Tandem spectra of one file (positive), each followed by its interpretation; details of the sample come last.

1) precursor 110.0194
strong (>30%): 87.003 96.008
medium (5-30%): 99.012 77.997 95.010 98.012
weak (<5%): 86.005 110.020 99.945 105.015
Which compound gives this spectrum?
Likely magnesium adduct ion: MgC2H7O2Na+. Estimated probability 0.81. Elutes at 14.9 min.

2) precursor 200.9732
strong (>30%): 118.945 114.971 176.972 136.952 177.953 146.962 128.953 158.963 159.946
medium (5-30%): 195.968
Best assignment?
Likely inorganic or metal-containing ion. This scan alone may not settle the call. Estimated probability 0.78. Elutes at 15.0 min.

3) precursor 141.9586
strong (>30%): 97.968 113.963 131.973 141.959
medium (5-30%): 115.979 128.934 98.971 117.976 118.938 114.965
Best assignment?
Likely inorganic or metal-containing ion. Estimated probability 0.80. Elutes at 14.9 min.

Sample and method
Instrument: maXis
Sample: run type: blank
Study: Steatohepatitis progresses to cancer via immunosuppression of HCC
Tags: HCC, NAFLD, NASH
